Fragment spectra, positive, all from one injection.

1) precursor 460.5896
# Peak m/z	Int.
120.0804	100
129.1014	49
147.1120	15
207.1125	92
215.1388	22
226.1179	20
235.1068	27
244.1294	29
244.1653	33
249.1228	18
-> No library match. No formula scored well. Fragments with one fitting formula: 147.1120 C6H15N2O2+. Elutes at 4.6 min.

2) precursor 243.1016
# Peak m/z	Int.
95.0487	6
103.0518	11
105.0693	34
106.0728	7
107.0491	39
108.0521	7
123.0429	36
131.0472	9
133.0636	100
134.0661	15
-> Tentatively Equol, Oc1ccc(C2COc3cc(O)ccc3C2)cc1 (C15H14O3, [M+H]+). This scan alone may not settle the call. Elutes at 5.6 min.
Chance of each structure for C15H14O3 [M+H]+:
Equol, Oc1ccc(C2COc3cc(O)ccc3C2)cc1: 0.52
3-(3-hydroxyphenyl)-3,4-dihydro-2H-1-benzopyran-7-ol, Oc1cccc(C2COc3cc(O)ccc3C2)c1: 0.07
none of these: 0.41
Annotated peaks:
133.0636 = C9H9O+
123.0429 = C7H7O2+
107.0491 = C7H7O+
105.0693 = C8H9+
95.0487 = C6H7O+

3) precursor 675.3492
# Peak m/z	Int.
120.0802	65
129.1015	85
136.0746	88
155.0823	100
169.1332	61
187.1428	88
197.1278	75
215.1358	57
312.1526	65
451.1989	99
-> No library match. No formula scored well. Fragments with one fitting formula: 169.1332 C9H17N2O+. Elutes at 5.0 min.

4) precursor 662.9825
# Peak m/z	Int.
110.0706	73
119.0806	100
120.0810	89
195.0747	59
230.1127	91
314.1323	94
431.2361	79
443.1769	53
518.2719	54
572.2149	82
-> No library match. No formula scored well. Fragments with one fitting formula: 119.0806 C4H11N2O2+. Elutes at 5.1 min.

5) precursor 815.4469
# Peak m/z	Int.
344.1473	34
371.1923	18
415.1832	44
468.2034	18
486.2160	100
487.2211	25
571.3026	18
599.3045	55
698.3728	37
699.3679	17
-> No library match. No formula scored well. Elutes at 4.8 min.

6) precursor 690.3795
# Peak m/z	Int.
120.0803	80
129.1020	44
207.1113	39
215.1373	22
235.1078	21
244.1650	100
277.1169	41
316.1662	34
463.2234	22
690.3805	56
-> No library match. No formula scored well. Elutes at 4.6 min.

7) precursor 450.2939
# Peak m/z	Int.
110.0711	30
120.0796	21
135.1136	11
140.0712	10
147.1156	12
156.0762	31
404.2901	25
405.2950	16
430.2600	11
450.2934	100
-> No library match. No formula scored well. Fragments with one fitting formula: 147.1156 C11H15+. Elutes at 5.4 min.

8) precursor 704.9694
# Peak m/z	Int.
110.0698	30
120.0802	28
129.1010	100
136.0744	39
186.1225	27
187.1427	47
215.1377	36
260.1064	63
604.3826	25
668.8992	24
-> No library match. No formula scored well. Elutes at 5.4 min.

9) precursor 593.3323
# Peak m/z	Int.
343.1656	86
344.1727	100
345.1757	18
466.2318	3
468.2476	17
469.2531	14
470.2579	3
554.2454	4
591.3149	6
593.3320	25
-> Ion C33H45N4O6+, likely [M+H]+ of C33H44N4O6; structure open. Class: Tetrapyrroles and derivatives. Elutes at 5.2 min.
Chance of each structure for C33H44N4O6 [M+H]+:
CCC1=C(C)C(=O)NC1CC1=NC(=Cc2[nH]c(CC3NC(=O)C(CC)C3C)c(C)c2CCC(=O)O)C(CCC(=O)O)=C1C (in silico): 0.12
CCC=C(C)C(Cc1[nH]c(C=C2N=C(CC3NC(=O)C(C)=C3CC)C(C)=C2CCC(=O)O)c(CCC(=O)O)c1C)NC=O: 0.04
none of these: 0.84
Annotated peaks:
593.3320 = precursor
469.2531 = C26H35N3O5+•
468.2476 = C26H34N3O5+
344.1727 = C22H22N3O+

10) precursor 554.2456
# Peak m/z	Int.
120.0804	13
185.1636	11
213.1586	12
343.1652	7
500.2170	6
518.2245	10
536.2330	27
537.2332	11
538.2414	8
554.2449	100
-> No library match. No formula scored well. Neutral losses: H2O to 536.2330, 2 H2O to 518.2245. Elutes at 5.2 min.

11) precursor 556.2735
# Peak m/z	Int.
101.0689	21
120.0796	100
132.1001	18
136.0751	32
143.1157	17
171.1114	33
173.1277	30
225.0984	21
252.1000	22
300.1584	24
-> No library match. No formula scored well. Elutes at 4.6 min.

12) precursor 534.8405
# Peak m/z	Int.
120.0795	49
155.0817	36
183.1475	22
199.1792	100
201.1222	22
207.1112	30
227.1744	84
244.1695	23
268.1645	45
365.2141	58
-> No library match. No formula scored well. Elutes at 4.9 min.

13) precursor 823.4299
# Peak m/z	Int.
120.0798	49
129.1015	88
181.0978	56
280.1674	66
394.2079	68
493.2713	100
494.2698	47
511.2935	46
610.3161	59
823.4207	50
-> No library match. No formula scored well. Elutes at 5.1 min.

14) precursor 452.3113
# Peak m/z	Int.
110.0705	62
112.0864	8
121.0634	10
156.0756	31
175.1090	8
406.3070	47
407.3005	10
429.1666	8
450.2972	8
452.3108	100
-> Ion C24H42N3O5+, likely [M+H]+ of C24H41N3O5; structure open. Elutes at 5.6 min.
Chance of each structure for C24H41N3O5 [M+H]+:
O=C(O)CCCCCCCCCCCCCCCCC(=O)NC(Cc1cnc[nH]1)C(=O)O (in silico): 0.12
none of these: 0.88
Annotated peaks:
452.3108 = precursor
406.3070 = C23H40N3O3+
175.1090 = C10H13N3+•
156.0756 = C6H10N3O2+
121.0634 = C8H9O+
112.0864 = C5H10N3+
110.0705 = C5H8N3+

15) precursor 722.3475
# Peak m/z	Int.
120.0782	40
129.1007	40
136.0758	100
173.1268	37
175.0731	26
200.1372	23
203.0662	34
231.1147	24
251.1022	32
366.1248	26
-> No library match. No formula scored well. Fragments with one fitting formula: 136.0758 C8H10NO+. Elutes at 5.5 min.

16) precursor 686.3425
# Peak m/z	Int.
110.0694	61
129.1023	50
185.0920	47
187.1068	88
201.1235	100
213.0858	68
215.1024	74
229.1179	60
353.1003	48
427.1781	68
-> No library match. No formula scored well. Elutes at 4.6 min.

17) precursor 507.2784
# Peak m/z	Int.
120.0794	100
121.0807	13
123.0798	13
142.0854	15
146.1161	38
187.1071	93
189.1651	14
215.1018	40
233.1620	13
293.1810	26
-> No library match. No formula scored well. Elutes at 5.2 min.

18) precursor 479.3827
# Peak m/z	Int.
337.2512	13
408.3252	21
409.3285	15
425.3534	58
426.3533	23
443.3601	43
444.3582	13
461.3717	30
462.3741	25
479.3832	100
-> Likely Putrescine-CA, CC(CCC(=O)NCCCCN)C1CCC2C3C(O)CC4CC(O)CCC4(C)C3CC(O)C12C or a close isomer (C28H50N2O4, [M+H]+). Elutes at 5.6 min.
Chance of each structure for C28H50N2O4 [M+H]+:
Putrescine-CA, CC(CCC(=O)NCCCCN)C1CCC2C3C(O)CC4CC(O)CCC4(C)C3CC(O)C12C: 0.46
CC(CCC(=O)NCCCCN)C1CCC2C3C(O)C(O)C4CC(O)CCC4(C)C3CCC12C (in silico): 0.03
none of these: 0.51
Annotated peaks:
479.3832 = precursor
461.3717 = C28H49N2O3+
443.3601 = C28H47N2O2+
426.3533 = C25H48NO4+
425.3534 = C28H45N2O+
409.3285 = C25H45O4+
408.3252 = C28H42NO+

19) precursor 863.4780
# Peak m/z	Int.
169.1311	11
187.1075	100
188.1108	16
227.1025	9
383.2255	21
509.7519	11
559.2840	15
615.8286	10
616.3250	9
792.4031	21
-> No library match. No formula scored well. Elutes at 5.0 min.

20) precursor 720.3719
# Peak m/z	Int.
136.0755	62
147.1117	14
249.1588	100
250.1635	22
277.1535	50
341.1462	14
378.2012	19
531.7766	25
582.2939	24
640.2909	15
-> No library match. No formula scored well. Fragments with one fitting formula: 147.1117 C6H15N2O2+, 136.0755 C8H10NO+. Elutes at 4.7 min.

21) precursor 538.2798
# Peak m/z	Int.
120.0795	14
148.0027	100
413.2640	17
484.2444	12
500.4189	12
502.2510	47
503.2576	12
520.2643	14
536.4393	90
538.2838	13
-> Composition C26H45NNaO7S+; not identified further. Elutes at 5.1 min.

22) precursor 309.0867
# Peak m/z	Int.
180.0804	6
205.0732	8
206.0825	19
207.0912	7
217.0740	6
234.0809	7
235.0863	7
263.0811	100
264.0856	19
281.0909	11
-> [M+H]+ of C17H12N2O4, probably Flazin, O=C(O)c1cc2c([nH]c3ccccc32)c(-c2ccc(CO)o2)n1. Class: Harmala alkaloids. Elutes at 4.9 min.
Chance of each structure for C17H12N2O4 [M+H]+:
Flazin, O=C(O)c1cc2c([nH]c3ccccc32)c(-c2ccc(CO)o2)n1: 0.81
none of these: 0.19
Annotated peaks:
281.0909 = C16H13N2O3+
263.0811 = C16H11N2O2+
235.0863 = C15H11N2O+
217.0740 = C15H9N2+
207.0912 = C14H11N2+
206.0825 = C14H10N2+•
180.0804 = C13H10N+

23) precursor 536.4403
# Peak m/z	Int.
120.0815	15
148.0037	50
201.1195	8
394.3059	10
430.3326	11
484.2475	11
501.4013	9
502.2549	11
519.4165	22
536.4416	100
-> Tentative composition C31H58N3O4+. This scan alone may not settle the call. Elutes at 5.1 min.

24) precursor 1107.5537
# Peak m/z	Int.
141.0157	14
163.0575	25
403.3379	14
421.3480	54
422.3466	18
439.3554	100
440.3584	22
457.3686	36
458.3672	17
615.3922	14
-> Tentatively CC1(C)CC2C3=CCC4C5(C)CCC(OC6OC(C(=O)O)C(O)C(O)C6OC6OC(CO)C(O)C(O)C6O)C(C)(CO)C5CCC4(C)C3(C)CCC2(C)C(OC2OCC(O)C(O)C2OC2OC(CO)C(O)C(O)C2O)C1O or a related isomer (C53H86O24, [M+H]+). Elutes at 4.8 min.
Chance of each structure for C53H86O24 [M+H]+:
Soyasaponin A2, CC1(C)CC2C3=CCC4C5(C)CCC(OC6OC(C(=O)O)C(O)C(O)C6OC6OC(CO)C(O)C(O)C6O)C(C)(CO)C5CCC4(C)C3(C)CCC2(C)C(OC2OCC(O)C(OC3OC(CO)C(O)C(O)C3O)C2O)C1O: 0.30
CC1(C)CC2C3=CCC4C5(C)CCC(OC6OC(C(=O)O)C(O)C(O)C6OC6OC(CO)C(O)C(O)C6O)C(C)(CO)C5CCC4(C)C3(C)CCC2(C)C(OC2OCC(O)C(O)C2OC2OC(CO)C(O)C(O)C2O)C1O: 0.15
CC1(C)CC2C3=CCC4C5(C)CCC(OC6OC(C(=O)O)C(O)C(O)C6OC6OC(CO)C(O)C(O)C6OC6OC(CO)C(O)C(O)C6O)C(C)(CO)C5CCC4(C)C3(C)CCC2(C)C(OC2OCC(O)C(O)C2O)C1O: 0.10
none of these: 0.45
Annotated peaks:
615.3922 = C29H59O13+
457.3686 = C30H49O3+
439.3554 = C30H47O2+
421.3480 = C23H49O6+
403.3379 = C23H47O5+

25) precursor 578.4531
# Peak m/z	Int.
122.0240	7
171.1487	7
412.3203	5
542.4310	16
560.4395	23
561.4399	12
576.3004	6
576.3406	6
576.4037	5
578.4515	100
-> Composition C33H60N3O5+; not identified further. This scan alone may not settle the call. Elutes at 5.6 min.

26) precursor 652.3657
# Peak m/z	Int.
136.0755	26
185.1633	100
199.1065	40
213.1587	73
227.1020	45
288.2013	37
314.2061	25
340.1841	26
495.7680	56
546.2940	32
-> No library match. No formula scored well. Fragments with one fitting formula: 136.0755 C8H10NO+. Elutes at 4.6 min.

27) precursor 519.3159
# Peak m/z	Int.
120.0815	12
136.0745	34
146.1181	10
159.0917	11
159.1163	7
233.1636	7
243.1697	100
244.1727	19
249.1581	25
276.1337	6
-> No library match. No formula scored well. Fragments with one fitting formula: 159.1163 C12H15+. Elutes at 4.9 min.

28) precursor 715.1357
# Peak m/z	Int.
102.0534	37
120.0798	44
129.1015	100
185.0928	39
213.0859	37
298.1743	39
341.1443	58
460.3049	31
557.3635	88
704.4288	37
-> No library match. No formula scored well. Elutes at 5.7 min.

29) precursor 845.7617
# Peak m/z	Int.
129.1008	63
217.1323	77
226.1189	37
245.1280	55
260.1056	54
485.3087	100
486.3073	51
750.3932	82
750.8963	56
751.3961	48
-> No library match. No formula scored well. Elutes at 5.4 min.

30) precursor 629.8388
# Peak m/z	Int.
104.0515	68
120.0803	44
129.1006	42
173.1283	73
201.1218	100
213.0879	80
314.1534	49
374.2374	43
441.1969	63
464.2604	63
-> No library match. No formula scored well. Elutes at 4.9 min.

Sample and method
Species: Mus musculus
Acquired on: maXis
Preparation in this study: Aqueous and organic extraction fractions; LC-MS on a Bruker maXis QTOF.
Extract: aqueous
Dataset: Mouse dataset
Accession: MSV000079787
